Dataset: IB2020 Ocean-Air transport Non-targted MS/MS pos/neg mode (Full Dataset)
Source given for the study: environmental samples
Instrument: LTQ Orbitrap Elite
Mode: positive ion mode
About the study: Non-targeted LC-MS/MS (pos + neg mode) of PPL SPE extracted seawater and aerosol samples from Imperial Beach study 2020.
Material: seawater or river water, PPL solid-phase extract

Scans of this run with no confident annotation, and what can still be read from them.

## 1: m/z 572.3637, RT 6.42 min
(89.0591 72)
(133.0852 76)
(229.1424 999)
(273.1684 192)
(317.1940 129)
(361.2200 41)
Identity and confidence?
Tentatively O=C(CCCCCCCCC(=O)OCCOCCOCCOCCO)OCCOCCOCCOCCO (C26H50O12, [M+NH4]+). (p = 0.67).
Candidates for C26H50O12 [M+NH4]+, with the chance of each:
  O=C(CCCCCCCCC(=O)OCCOCCOCCOCCO)OCCOCCOCCOCCO 67%
  not listed 33%
Peaks:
  273.1684 C14H25O5+
  229.1424 C12H21O4+
  89.0591 C4H9O2+

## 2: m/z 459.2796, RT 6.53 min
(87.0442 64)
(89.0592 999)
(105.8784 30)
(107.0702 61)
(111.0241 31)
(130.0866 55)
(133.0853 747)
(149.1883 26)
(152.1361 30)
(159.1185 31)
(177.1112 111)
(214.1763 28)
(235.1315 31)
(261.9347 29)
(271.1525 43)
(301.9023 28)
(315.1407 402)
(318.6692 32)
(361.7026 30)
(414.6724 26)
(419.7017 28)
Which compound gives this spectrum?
[M+H]+ of C20H42O11, probably decaethylene glycol, OCCOCCOCCOCCOCCOCCOCCOCCOCCOCCO. Class: Organooxygen compounds. A better scan would help confirm this. (p = 0.76).
Candidates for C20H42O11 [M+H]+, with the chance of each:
  decaethylene glycol, OCCOCCOCCOCCOCCOCCOCCOCCOCCOCCO 76%
  not listed 24%
Peaks:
  107.0702 C4H11O3+ from *OCCOCCO
  89.0592 C4H9O2+ from *CCOCCO
  87.0442 C4H7O2+

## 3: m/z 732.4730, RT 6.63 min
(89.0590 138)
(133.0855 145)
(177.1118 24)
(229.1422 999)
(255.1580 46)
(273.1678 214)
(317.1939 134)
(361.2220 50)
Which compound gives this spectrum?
Fragments with one fitting formula: 89.0590 C4H9O2+. No confident formula. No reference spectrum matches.

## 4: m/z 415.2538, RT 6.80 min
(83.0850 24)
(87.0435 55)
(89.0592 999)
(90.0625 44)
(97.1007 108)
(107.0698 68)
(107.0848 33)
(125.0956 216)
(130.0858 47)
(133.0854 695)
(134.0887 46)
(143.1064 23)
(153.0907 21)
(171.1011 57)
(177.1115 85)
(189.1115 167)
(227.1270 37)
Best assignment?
Tentatively Nonaethylene glycol, OCCOCCOCCOCCOCCOCCOCCOCCOCCO (C18H38O10, [M+H]+). Class: Organooxygen compounds. (p = 0.57).
Candidates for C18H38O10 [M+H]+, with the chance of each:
  Nonaethylene glycol, OCCOCCOCCOCCOCCOCCOCCOCCOCCO 57%
  not listed 43%
Peaks:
  189.1115 C9H17O4+
  171.1011 C9H15O3+
  125.0956 C8H13O+
  107.0698 C4H11O3+
  97.1007 C7H13+
  89.0592 C4H9O2+
  87.0435 C4H7O2+

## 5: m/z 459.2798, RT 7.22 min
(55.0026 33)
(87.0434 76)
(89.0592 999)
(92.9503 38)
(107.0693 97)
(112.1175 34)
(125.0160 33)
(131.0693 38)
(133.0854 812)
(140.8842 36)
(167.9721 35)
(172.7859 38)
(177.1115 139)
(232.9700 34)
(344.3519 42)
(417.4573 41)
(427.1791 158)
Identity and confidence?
[M+H]+ of C20H42O11, probably decaethylene glycol, OCCOCCOCCOCCOCCOCCOCCOCCOCCOCCO. Class: Organooxygen compounds. (p = 0.70).
Candidates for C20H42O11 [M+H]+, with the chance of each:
  decaethylene glycol, OCCOCCOCCOCCOCCOCCOCCOCCOCCOCCO 70%
  not listed 30%
Peaks:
  107.0693 C4H11O3+ from *OCCOCCO
  89.0592 C4H9O2+ from *CCOCCO
  87.0434 C4H7O2+

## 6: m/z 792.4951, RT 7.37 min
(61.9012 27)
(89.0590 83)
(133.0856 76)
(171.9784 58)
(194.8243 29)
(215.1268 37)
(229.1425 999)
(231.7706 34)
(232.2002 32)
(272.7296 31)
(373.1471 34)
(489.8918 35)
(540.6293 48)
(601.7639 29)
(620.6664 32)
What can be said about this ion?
Ion C36H74NO17+, likely [M+NH4]+ of C36H70O17; structure open. A better scan would help confirm this. (p = 0.75).
Peaks:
  229.1425 C12H21O4+
  89.0590 C4H9O2+

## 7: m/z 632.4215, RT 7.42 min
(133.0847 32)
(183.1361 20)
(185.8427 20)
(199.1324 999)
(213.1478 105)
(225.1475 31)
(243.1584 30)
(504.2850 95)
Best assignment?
Ion C29H62NO13+, likely [M+NH4]+ of C29H58O13; structure open. (p = 0.90).
Peaks:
  213.1478 C12H21O3+
  199.1324 C11H19O3+

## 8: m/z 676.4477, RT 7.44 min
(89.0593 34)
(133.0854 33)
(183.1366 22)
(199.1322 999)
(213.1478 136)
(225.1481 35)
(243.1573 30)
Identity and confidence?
Ion C31H66NO14+, likely [M+NH4]+ of C31H62O14; structure open. (p = 0.78).
Peaks:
  213.1478 C12H21O3+
  199.1322 C11H19O3+
